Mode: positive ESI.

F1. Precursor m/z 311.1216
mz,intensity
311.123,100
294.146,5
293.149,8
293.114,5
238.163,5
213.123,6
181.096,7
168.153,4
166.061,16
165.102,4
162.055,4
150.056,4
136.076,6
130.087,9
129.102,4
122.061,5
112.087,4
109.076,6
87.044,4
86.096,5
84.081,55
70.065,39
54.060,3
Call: Best ion formula, uncertain: C12H20N2NaO6+. Another ion of the same compound would help confirm this. It comes off at 26 s.
Annotated peaks: 311.123 = C12H20N2NaO6+ (precursor) | 213.123 = C10H17N2O3+ | 181.096 = C9H13N2O2+ | 165.102 = C9H13N2O+ | 162.055 = C9H8NO2+ | 150.056 = C8H8NO2+ | 136.076 = C8H10NO+ | 130.087 = C6H12NO2+ | 129.102 = C6H13N2O+ | 122.061 = C7H8NO+ | 109.076 = C6H9N2+ | 87.044 = C4H7O2+ | 86.096 = C5H12N+ | 84.081 = C5H10N+ | 70.065 = C4H8N+

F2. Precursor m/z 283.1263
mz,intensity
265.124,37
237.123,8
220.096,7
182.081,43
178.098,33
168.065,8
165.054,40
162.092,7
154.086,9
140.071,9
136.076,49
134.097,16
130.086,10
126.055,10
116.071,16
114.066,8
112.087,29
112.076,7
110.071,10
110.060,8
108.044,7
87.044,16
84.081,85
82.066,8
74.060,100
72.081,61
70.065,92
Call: Low-mass fragments fit 154.086 C8H12NO2+, 140.071 C7H10NO2+, 130.086 C6H12NO2+, 126.055 C6H8NO2+, 116.071 C5H10NO2+, 114.066 C4H8N3O+, 112.087 C5H10N3+, 112.076 C6H10NO+, 110.071 C5H8N3+, 110.060 C6H8NO+, 87.044 C4H7O2+, 84.081 C5H10N+, 82.066 C5H8N+, 74.060 C3H8NO+, 72.081 C4H10N+, 70.065 C4H8N+. Commonly read as 84.081 (lysine or pipecolate immonium), 70.065 (proline immonium), though other structures fit. No formula scored well. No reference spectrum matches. It comes off at 26 s.

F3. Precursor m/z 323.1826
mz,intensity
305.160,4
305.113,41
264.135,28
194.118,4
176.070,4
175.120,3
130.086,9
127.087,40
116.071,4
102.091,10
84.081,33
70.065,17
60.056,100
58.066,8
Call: Low-mass fragments fit 130.086 C6H12NO2+, 127.087 C6H11N2O+, 102.091 C5H12NO+, 84.081 C5H10N+, 70.065 C4H8N+, 58.066 C3H8N+. Commonly read as 84.081 (lysine or pipecolate immonium), 70.065 (proline immonium), though other structures fit. No formula scored well. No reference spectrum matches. It comes off at 27 s.

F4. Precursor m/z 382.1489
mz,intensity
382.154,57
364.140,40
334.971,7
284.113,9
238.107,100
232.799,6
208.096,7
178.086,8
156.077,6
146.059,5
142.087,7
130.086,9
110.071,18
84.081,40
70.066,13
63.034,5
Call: Low-mass fragments fit 156.077 C6H10N3O2+, 142.087 C7H12NO2+, 130.086 C6H12NO2+, 110.071 C5H8N3+, 84.081 C5H10N+, 70.066 C4H8N+. Commonly read as 110.071 (histidine immonium), 84.081 (lysine or pipecolate immonium), though other structures fit. No formula scored well. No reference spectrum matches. It comes off at 27 s.

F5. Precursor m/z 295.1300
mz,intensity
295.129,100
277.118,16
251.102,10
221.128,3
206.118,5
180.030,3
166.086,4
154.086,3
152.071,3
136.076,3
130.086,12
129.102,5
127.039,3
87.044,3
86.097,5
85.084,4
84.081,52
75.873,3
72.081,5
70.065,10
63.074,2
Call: Likely formula C14H18N2O5 ([M+H]+, ion C14H19N2O5+). It comes off at 28 s.
Annotated peaks: 295.129 = C14H19N2O5+ (precursor) | 277.118 = C14H17N2O4+ | 251.102 = C12H15N2O4+ | 221.128 = C12H17N2O2+ | 206.118 = C12H16NO2+ | 166.086 = C9H12NO2+ | 154.086 = C8H12NO2+ | 152.071 = C8H10NO2+ | 136.076 = C8H10NO+ | 130.086 = C6H12NO2+ | 129.102 = C6H13N2O+ | 127.039 = C6H7O3+ | 87.044 = C4H7O2+ | 86.097 = C5H12N+ | 84.081 = C5H10N+ | 72.081 = C4H10N+ | 70.065 = C4H8N+
Structure candidates for C14H18N2O5 [M+H]+, most likely first: 2-[(5-amino-1-carboxypentyl)carbamoyl]benzoic acid, NCCCCC(NC(=O)c1ccccc1C(=O)O)C(=O)O (33%) | 2-[[(5S)-5-amino-5-carboxypentyl]carbamoyl]benzoic acid, NC(CCCCNC(=O)c1ccccc1C(=O)O)C(=O)O (8%) | something else (59%)

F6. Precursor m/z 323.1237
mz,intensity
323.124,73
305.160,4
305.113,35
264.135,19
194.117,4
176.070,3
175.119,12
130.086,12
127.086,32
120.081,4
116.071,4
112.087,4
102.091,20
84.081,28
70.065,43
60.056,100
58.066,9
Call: Best ion formula, uncertain: C15H19N2O6+. A better scan would help confirm this. It comes off at 28 s.
Annotated peaks: 323.124 = C15H19N2O6+ (precursor) | 305.113 = C15H17N2O5+ | 130.086 = C6H12NO2+ | 127.086 = C6H11N2O+ | 120.081 = C8H10N+ | 116.071 = C5H10NO2+ | 102.091 = C5H12NO+ | 84.081 = C5H10N+ | 70.065 = C4H8N+ | 58.066 = C3H8N+

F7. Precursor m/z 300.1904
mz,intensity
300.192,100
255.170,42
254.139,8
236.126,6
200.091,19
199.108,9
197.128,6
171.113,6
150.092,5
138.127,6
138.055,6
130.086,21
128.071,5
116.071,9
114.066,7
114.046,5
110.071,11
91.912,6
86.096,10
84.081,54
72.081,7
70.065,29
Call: Best ion formula, uncertain: C14H26N3O4+. A better scan would help confirm this. It comes off at 29 s.
Annotated peaks: 300.192 = C14H26N3O4+ (precursor) | 255.170 = C13H23N2O3+ | 254.139 = C13H20NO4+ | 200.091 = C9H14NO4+ | 199.108 = C9H15N2O3+ | 197.128 = C10H17N2O2+ | 171.113 = C8H15N2O2+ | 150.092 = C9H12NO+ | 138.127 = C9H16N+ | 138.055 = C7H8NO2+ | 130.086 = C6H12NO2+ | 128.071 = C6H10NO2+ | 116.071 = C5H10NO2+ | 114.066 = C4H8N3O+ | 110.071 = C5H8N3+ | 86.096 = C5H12N+ | 84.081 = C5H10N+ | 72.081 = C4H10N+ | 70.065 = C4H8N+

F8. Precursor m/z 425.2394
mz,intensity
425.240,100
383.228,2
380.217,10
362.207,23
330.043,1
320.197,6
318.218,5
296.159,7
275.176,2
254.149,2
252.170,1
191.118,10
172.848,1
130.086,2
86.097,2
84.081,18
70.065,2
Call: Likely formula C20H32N4O6 ([M+H]+, ion C20H33N4O6+). Likely class: Carboxylic acids and derivatives. It comes off at 30 s.
Annotated peaks: 425.240 = C20H33N4O6+ (precursor) | 383.228 = C18H31N4O5+ | 380.217 = C19H30N3O5+ | 362.207 = C19H28N3O4+ | 320.197 = C17H26N3O3+ | 318.218 = C18H28N3O2+ | 275.176 = C16H23N2O2+ | 254.149 = C12H20N3O3+ | 252.170 = C13H22N3O2+ | 191.118 = C11H15N2O+ | 130.086 = C6H12NO2+ | 86.097 = C5H12N+ | 84.081 = C5H10N+ | 70.065 = C4H8N+

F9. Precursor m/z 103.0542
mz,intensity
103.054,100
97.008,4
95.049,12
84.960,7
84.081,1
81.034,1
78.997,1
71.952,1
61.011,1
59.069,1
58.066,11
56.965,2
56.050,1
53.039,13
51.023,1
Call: Composition C8H7+; not identified further. A better scan would help confirm this. It comes off at 31 s.

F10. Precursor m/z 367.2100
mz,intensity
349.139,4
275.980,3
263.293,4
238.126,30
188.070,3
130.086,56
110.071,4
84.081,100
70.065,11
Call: Low-mass fragments fit 130.086 C6H12NO2+, 84.081 C5H10N+, 70.065 C4H8N+. Commonly read as 84.081 (lysine or pipecolate immonium), though other structures fit. No formula scored well. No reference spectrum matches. It comes off at 31 s.

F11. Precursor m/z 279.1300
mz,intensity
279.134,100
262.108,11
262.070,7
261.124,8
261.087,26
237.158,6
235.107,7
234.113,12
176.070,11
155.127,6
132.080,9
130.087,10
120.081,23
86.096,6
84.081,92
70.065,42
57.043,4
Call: Low-mass fragments fit 130.087 C6H12NO2+, 120.081 C8H10N+, 86.096 C5H12N+, 84.081 C5H10N+, 70.065 C4H8N+. Commonly read as 120.081 (phenylalanine immonium), 84.081 (lysine or pipecolate immonium), 70.065 (proline immonium), though other structures fit. No formula scored well. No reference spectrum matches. It comes off at 31 s.

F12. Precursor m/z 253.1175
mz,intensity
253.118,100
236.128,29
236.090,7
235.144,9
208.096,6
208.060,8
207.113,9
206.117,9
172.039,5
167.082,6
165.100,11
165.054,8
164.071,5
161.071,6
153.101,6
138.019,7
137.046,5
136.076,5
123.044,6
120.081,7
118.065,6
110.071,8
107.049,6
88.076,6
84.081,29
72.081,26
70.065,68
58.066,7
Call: Best ion formula, uncertain: C12H17N2O4+. It comes off at 32 s.
Annotated peaks: 253.118 = C12H17N2O4+ (precursor) | 208.060 = C10H10NO4+ | 207.113 = C11H15N2O2+ | 172.039 = C10H6NO2+ | 167.082 = C8H11N2O2+ | 165.054 = C9H9O3+ | 164.071 = C9H10NO2+ | 161.071 = C9H9N2O+ | 138.019 = C6H4NO3+ | 136.076 = C8H10NO+ | 123.044 = C7H7O2+ | 120.081 = C8H10N+ | 118.065 = C8H8N+ | 107.049 = C7H7O+ | 88.076 = C4H10NO+ | 84.081 = C5H10N+ | 72.081 = C4H10N+ | 70.065 = C4H8N+ | 58.066 = C3H8N+
Structure candidates for C12H16N2O4 [M+H]+, most likely first: CC(N)C(=O)NC(Cc1ccc(O)cc1)C(=O)O (8%) | H-Beta-Ala-Tyr-OH, NCCC(=O)NC(Cc1ccc(O)cc1)C(=O)O (4%) | something else (88%)

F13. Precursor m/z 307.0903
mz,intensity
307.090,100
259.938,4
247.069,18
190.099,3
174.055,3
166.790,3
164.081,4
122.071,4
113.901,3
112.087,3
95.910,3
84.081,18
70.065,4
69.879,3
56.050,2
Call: Best ion formula, uncertain: C12H16N2NaO6+. A better scan would help confirm this. It comes off at 33 s.
Annotated peaks: 307.090 = C12H16N2NaO6+ (precursor) | 247.069 = C10H12N2NaO4+ | 174.055 = C10H8NO2+ | 84.081 = C5H10N+ | 70.065 = C4H8N+ | 56.050 = C3H6N+

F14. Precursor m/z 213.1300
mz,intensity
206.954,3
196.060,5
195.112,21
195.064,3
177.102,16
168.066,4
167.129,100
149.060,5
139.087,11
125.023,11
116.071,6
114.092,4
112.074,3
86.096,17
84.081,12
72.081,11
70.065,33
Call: No formula scored well. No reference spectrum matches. It comes off at 33 s.

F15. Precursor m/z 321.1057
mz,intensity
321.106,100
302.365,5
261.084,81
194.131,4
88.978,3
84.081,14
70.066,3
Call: Best ion formula, uncertain: C13H18N2NaO6+. A better scan would help confirm this. It comes off at 34 s.
Annotated peaks: 321.106 = C13H18N2NaO6+ (precursor) | 261.084 = C11H14N2NaO4+ | 84.081 = C5H10N+ | 70.066 = C4H8N+

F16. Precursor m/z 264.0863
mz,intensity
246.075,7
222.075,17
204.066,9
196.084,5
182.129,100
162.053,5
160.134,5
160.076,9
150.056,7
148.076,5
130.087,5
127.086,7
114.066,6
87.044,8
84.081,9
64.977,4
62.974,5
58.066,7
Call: Best ion formula, uncertain: C13H14NO5+. Another ion of the same compound would help confirm this. It comes off at 36 s.

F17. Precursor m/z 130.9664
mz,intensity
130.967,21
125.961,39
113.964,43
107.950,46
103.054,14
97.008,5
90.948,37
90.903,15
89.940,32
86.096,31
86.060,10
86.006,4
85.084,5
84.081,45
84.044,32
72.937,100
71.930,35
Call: Likely inorganic or metal-containing ion. It comes off at 38 s.

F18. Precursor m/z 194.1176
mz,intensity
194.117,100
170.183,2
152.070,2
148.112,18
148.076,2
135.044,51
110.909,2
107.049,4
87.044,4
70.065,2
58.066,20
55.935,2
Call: [M]+ of C11H16NO2; best candidate, uncertain: (4-carboxyphenyl)methyl-trimethylazanium, C[N+](C)(C)Cc1ccc(C(=O)O)cc1. It comes off at 39 s.
Annotated peaks: 194.117 = C11H16NO2+ (precursor) | 148.112 = C10H14N+ | 148.076 = C9H10NO+ | 135.044 = C8H7O2+ | 107.049 = C7H7O+ | 87.044 = C4H7O2+ | 58.066 = C3H8N+
Structure candidates for C11H16NO2 [M]+, most likely first: (4-carboxyphenyl)methyl-trimethylazanium, C[N+](C)(C)Cc1ccc(C(=O)O)cc1 (55%) | (3-carboxyphenyl)methyl-trimethylazanium, C[N+](C)(C)Cc1cccc(C(=O)O)c1 (6%) | something else (39%)

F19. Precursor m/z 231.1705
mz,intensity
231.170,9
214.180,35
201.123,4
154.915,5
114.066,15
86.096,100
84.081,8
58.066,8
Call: Best ion formula, uncertain: C11H23N2O3+. It comes off at 39 s.
Annotated peaks: 231.170 = C11H23N2O3+ (precursor) | 201.123 = C9H17N2O3+ | 86.096 = C5H12N+ | 84.081 = C5H10N+ | 58.066 = C3H8N+

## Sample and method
Sample origin: Mus musculus
Acquired on: Q Exactive
Time: day 48
Treatment: vehicle (borate-buffered saline)
Setting: chronic disruption of rhythms
Strain: C57BL/6N
Method: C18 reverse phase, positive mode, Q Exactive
Social defeat: SD
Material: feces
Latitude and longitude as deposited: 40.10 N, 107.25 W
Data set: ONR Primary - Stool
Keywords: GNPS, stool, sleep, metabolomics
MassIVE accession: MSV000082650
